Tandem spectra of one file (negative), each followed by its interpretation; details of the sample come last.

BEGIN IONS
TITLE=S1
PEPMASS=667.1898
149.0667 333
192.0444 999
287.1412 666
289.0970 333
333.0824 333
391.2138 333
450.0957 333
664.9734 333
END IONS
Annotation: Ion formula C32H35N4O8S2-; adduct and structure open. This scan alone may not settle the call. Estimated probability 0.96. The spectrum may be mixed. Retention 131 s.

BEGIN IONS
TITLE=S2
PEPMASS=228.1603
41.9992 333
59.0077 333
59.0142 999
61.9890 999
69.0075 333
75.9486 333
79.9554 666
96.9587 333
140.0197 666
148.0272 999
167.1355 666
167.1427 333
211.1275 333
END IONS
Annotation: Ion formula probably C12H22NO3-. Much of the strong signal is not assigned to this ion. Retention 131 s.

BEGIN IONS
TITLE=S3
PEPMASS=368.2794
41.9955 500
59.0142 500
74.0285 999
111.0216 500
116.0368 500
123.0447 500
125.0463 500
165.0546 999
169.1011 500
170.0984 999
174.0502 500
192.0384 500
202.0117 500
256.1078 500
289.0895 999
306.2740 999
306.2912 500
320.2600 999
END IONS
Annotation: Ion formula probably C21H38NO4-. This scan alone may not settle the call. The spectrum may be mixed. Retention 137 s.

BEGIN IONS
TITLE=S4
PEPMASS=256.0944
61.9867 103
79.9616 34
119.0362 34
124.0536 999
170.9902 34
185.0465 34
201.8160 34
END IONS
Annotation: Ion formula probably C10H14N3O5-. Estimated probability 0.72. Retention 137 s.

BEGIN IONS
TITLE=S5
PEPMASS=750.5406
205.1897 19
259.2409 19
281.2429 186
301.2122 19
303.2324 639 C20H31O2-
304.2291 57 C19H30NO2-
305.2397 57
329.2339 19
330.2393 19
331.2640 38 C22H35O2-
446.2849 19
464.2731 19
464.2913 38 C26H43NO4P-
464.3125 57 C23H47NO6P-
506.3021 19
676.4835 38
700.5367 38
750.5424 999 precursor
END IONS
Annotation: Ion formula probably C43H77NO7P-. Estimated probability 0.72. Retention 138 s.

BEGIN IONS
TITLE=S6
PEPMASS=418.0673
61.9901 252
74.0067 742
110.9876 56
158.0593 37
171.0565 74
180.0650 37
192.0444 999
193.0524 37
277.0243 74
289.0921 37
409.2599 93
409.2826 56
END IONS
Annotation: Ranked ion formulas (unconfirmed): C16H15F3N3O5S- (score 0.21, explains 74%). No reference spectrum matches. Retention 129 s.

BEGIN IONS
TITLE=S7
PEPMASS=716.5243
168.0430 8
227.2024 67 C14H27O2-
253.2151 347 C16H29O2-
254.2200 27
255.2337 176 C16H31O2-
256.2359 8
281.2497 119 C18H33O2-
452.2859 11
460.2757 8
462.2917 8
480.3039 41 C23H47NO7P-
548.1198 8
689.1503 8
689.4897 10
714.2665 8
716.5178 999 precursor
END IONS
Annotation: Ion C39H75NO8P-, likely [M-H]- of C39H76NO8P; structure open. Estimated probability 0.96. Retention 127 s.
Candidates for C39H76NO8P [M-H]-, with the chance of each: CCCCCCC=CCCCCCCCC(=O)OCC(COP(=O)(O)OCCN(C)C)OC(=O)CCCCCCCCCCCCCCC, p=0.10; CCCCCCC=CCCCCCCCCCC(=O)OC(COC(=O)CCCCCCCCCCCCC)COP(=O)(O)OCCN(C)C, p=0.05; not listed, p=0.85

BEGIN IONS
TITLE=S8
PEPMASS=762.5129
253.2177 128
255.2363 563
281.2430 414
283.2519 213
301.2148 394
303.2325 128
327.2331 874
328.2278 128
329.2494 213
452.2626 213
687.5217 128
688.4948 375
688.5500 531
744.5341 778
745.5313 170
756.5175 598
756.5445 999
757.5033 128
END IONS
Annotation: Ion formula probably C43H73NO8P-. This scan alone may not settle the call. Retention 141 s.

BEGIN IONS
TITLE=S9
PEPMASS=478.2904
61.9846 58
74.0044 58
121.0300 58 C7H5O2-
121.9375 58
122.9762 116
129.0581 58
157.0787 58
159.9659 116
171.0585 58
174.0449 58
192.0406 232
193.0467 58
193.0603 116
253.2244 116
281.2501 999 C18H33O2-
282.2502 116
283.2614 174 C18H35O2-
478.2835 116
END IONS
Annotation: A weak lead: LPE 18:1, C23H46NO7P, [M-H]-. Estimated probability 0.51. Retention 135 s.

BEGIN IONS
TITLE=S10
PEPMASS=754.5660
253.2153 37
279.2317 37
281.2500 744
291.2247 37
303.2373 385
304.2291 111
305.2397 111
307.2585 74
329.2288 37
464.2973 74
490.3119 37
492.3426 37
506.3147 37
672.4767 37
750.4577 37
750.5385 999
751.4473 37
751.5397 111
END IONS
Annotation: Ion formula probably C43H79NO7P-. The selected precursor is its M+2 isotope peak. Retention 138 s.

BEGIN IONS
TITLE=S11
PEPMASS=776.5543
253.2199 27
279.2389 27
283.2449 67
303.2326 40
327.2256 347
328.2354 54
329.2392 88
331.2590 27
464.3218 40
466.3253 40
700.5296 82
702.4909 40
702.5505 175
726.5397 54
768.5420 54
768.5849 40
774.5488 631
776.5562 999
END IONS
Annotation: Ion formula probably C45H79NO7P-. This scan alone may not settle the call. Retention 139 s.

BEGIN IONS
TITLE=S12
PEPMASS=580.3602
224.0660 39
281.2498 999 C18H33O2-
282.2404 39
506.3113 547
507.3235 77
END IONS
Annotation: A weak lead: LPC 18:1, C26H52NO7P, [M+CH3COO]-. Estimated probability 0.58. Retention 136 s.

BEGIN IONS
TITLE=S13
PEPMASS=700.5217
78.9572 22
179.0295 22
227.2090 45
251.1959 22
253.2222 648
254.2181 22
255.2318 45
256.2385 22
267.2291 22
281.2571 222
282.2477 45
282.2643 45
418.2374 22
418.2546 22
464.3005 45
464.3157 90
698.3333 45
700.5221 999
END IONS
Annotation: Ion formula probably C39H75NO7P-. Retention 141 s.

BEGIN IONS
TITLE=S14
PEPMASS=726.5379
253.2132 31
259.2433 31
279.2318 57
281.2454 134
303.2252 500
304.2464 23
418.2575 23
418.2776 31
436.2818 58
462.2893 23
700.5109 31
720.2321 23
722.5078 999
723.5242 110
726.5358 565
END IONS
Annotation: Ion formula C41H77NO7P-; adduct and structure open. This scan alone may not settle the call. Retention 141 s.

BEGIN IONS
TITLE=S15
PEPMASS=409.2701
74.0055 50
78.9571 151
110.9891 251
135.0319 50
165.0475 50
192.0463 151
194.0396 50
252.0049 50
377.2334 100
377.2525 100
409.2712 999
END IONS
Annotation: Ion formula probably C20H42O6P-. This scan alone may not settle the call. Retention 129 s.

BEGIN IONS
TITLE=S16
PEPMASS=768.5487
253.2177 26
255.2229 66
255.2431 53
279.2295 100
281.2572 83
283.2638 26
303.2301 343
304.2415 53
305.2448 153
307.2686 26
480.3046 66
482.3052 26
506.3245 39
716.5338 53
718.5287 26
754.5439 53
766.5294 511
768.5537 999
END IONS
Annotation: Ion formula C43H79NO8P-; adduct and structure open. This scan alone may not settle the call. Retention 139 s.

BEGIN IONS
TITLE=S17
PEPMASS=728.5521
253.2155 74 C16H29O2-
254.2159 18
255.2161 18
255.2363 148
267.2222 37
267.2360 55
279.2319 18
281.2454 472 C18H33O2-
282.2407 18
282.2596 18
464.2885 37
464.3248 37
465.3063 18
466.3132 18
498.2752 74
498.3316 37 C27H49NO5P-
499.2919 37
728.5522 999 precursor
END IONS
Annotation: Ion C41H79NO7P-, likely [M-H]- of C41H80NO7P; structure open. This scan alone may not settle the call. Estimated probability 0.86. Retention 139 s.

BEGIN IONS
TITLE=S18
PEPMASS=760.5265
67.0524 98
177.1636 98 C13H21-
253.2175 197 C16H29O2-
281.2499 197 C18H33O2-
282.2523 296
283.2328 296
327.2304 999
432.2786 197
450.2773 197 C25H41NO4P-
450.2892 394
506.3146 197
673.4753 197
686.5085 197
686.5416 197
687.5139 197
687.5471 492
687.5729 197
693.4326 197
END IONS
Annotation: Ion formula probably C44H75NO7P-. Retention 140 s.

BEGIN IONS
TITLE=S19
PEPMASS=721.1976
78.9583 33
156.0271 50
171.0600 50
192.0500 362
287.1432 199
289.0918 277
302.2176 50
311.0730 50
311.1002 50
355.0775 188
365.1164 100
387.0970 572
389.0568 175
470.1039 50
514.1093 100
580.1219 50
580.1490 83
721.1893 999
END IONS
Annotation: Ion formula probably C30H34BrN12O5-. This scan alone may not settle the call. Estimated probability 0.84. Retention 128 s.
Candidates for C30H35BrN12O5 [M-H]-, with the chance of each: Brostallicin, C=C(Br)C(=O)Nc1cc(C(=O)Nc2cc(C(=O)Nc3cc(C(=O)Nc4cc(C(=O)NCCNC(=N)N)n(C)c4)n(C)c3)n(C)c2)n(C)c1, p=0.18; not listed, p=0.82

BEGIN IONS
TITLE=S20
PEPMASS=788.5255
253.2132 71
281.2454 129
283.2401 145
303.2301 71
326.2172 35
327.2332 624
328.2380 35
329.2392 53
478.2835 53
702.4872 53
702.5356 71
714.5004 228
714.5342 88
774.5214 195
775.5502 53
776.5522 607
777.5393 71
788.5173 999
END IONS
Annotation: Ion formula probably C43H76NNaO8P-. Another ion of the same compound would help confirm this. Retention 139 s.

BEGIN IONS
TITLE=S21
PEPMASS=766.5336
224.0663 22
255.2296 65
259.2456 22 C19H31-
277.2186 22 C18H29O2-
281.2454 56 C18H33O2-
283.2567 33
303.2277 466
304.2415 44
305.2521 33
480.3107 59 C23H47NO7P-
716.5113 62
750.5236 55
750.5389 77
751.5402 33
754.4937 33
754.5632 233
755.5516 33
766.5333 999 precursor
END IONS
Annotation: Ion C43H77NO8P-, likely [M-H]- of C43H78NO8P; structure open. Estimated probability 0.75. Retention 139 s.

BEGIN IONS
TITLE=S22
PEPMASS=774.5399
253.2155 54 C16H29O2-
279.2483 34
281.2430 25
283.2354 42
284.2508 25
303.2350 25 C20H31O2-
305.2497 34 C20H33O2-
327.2332 246
328.2431 34
329.2520 49
355.2555 34
464.3157 70
700.5370 196 C43H75NO4P-
716.5075 25 C42H71NO6P-
766.5372 100
766.5683 33
768.5459 253
774.5410 999 precursor
END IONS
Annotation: Ion formula C45H77NO7P-; adduct and structure open. This scan alone may not settle the call. Estimated probability 0.97. Retention 139 s.

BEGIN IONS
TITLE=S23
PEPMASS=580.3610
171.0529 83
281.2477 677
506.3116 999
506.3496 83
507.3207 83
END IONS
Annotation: Ion formula probably C28H55NO9P-. Much of the strong signal is not assigned to this ion. Retention 132 s.

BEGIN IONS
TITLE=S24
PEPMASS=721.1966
74.0067 51
171.0564 51 C10H7N2O-
192.0481 356
250.0434 34
281.0613 34
287.1337 180
289.0943 142
302.2152 51 C19H28NO2-
311.0780 51
333.0820 51
355.0776 150
365.1218 85
387.0971 370
389.0624 117
470.1376 51
514.0999 85
580.1492 127
721.1932 999 precursor
END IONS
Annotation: Ion formula probably C30H34BrN12O5-. This scan alone may not settle the call. Estimated probability 0.77. Retention 133 s.
Candidates for C30H35BrN12O5 [M-H]-, with the chance of each: Brostallicin, C=C(Br)C(=O)Nc1cc(C(=O)Nc2cc(C(=O)Nc3cc(C(=O)Nc4cc(C(=O)NCCNC(=N)N)n(C)c4)n(C)c3)n(C)c2)n(C)c1, p=0.18; not listed, p=0.82

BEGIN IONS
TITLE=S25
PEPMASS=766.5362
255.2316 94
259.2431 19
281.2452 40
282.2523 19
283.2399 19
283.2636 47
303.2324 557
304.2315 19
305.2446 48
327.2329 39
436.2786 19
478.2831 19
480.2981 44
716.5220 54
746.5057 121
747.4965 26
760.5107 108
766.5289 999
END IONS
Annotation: Formula: undetermined. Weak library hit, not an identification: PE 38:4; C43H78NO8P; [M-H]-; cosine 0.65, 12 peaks. Retention 141 s.

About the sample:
Organism: Homo sapiens
Acquired on: ABI Sciex 6600 TripleTOF
Sample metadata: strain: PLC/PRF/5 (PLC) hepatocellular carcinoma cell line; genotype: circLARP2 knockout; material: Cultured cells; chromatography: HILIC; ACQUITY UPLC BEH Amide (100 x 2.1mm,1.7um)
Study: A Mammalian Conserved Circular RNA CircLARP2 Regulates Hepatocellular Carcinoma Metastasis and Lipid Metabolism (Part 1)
